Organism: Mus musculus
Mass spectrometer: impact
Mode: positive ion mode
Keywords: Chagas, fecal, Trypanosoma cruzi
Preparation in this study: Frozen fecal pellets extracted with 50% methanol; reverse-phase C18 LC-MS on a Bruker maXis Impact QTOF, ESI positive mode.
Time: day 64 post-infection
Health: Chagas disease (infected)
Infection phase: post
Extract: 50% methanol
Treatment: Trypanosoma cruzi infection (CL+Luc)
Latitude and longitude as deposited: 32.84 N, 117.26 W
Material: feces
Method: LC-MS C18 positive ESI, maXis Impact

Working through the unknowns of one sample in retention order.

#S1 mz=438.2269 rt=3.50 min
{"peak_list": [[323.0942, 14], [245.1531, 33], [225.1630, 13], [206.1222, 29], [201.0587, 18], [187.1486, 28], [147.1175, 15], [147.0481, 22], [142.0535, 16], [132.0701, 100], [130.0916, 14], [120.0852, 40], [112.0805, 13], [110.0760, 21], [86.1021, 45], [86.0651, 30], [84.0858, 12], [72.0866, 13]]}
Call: No annotation.

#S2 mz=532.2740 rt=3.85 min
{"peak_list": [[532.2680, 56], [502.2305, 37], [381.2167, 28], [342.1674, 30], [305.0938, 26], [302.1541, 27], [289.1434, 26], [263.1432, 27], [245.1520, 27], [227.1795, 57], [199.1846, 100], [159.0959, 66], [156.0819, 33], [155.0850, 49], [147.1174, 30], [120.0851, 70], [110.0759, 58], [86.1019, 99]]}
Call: Not annotated.

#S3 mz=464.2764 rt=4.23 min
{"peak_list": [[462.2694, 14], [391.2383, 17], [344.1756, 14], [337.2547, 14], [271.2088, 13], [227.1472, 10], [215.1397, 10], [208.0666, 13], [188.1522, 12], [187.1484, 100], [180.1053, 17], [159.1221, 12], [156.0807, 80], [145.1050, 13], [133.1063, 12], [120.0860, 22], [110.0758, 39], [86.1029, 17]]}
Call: Best ion formula, uncertain: C24H38N3O6+.
Annotated peaks: 156.0807 C11H10N+; 187.1484 C14H19+; 215.1397 C10H19N2O3+; 271.2088 C19H27O+

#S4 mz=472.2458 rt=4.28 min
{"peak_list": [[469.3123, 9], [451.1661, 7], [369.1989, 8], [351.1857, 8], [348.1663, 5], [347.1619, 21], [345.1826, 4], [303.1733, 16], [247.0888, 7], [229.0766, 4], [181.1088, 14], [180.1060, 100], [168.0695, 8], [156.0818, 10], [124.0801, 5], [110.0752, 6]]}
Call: Ranked ion formulas (unconfirmed): C23H39NO7P+ 0.11.

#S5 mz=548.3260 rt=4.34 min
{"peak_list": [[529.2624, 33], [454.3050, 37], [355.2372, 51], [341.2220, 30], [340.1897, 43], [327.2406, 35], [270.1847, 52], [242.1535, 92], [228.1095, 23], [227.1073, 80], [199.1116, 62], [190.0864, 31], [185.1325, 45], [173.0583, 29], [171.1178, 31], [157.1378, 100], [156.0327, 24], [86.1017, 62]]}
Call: Unknown.

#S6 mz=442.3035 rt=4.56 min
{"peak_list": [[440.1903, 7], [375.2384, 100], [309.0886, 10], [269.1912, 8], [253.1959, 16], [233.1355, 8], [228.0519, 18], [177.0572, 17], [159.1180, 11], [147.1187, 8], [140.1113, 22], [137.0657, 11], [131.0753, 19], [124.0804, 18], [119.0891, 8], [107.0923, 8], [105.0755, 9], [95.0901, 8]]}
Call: Unassigned.

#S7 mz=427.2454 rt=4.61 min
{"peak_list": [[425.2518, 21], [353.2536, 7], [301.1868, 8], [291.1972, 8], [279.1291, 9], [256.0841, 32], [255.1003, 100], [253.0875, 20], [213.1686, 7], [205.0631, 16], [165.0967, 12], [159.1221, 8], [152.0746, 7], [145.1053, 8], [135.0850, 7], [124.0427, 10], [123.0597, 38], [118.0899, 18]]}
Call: Unassigned.

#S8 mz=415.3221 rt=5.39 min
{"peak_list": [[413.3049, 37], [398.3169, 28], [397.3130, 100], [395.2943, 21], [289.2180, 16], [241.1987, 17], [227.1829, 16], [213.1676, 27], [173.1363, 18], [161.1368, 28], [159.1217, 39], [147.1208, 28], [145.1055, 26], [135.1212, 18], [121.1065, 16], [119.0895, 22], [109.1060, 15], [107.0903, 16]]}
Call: Ion formula C27H43O3+; adduct and structure open. This scan alone may not settle the call. Some main peaks are unassigned, so the spectrum may be mixed.

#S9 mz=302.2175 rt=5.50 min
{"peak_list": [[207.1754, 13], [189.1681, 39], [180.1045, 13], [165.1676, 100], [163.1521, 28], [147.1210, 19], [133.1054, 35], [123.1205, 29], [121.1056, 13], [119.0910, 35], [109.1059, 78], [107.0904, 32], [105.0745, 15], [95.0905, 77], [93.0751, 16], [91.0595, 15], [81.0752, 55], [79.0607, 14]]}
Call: Best ion formula, uncertain: C13H28N5O3+. The call may need more than this one scan. Some main peaks are unassigned, so the spectrum may be mixed.

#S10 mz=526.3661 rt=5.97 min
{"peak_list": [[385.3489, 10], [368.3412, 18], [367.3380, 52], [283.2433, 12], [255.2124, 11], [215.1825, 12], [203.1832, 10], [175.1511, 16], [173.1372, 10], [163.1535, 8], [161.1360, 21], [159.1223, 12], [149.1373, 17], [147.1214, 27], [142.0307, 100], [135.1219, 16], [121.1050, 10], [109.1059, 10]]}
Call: Best ion formula, uncertain: C29H53NO5P+. This scan alone may not settle the call.
Annotated peaks: 215.1825 C16H23+; 255.2124 C19H27+; 283.2433 C21H31+; 367.3380 C27H43+; 385.3489 C27H45O+

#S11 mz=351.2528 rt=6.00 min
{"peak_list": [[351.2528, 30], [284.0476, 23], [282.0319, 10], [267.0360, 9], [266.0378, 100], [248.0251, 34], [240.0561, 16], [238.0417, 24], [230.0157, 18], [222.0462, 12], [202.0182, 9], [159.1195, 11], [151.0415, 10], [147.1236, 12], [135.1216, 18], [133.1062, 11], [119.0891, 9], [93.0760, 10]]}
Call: Unassigned.

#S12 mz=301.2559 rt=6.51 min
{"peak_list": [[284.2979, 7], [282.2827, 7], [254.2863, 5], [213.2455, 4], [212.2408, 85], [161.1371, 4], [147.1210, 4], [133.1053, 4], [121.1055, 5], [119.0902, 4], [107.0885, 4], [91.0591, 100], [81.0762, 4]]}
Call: Best ion formula, uncertain: C21H33O+. The call may need more than this one scan. Some main peaks are unassigned, so the spectrum may be mixed.
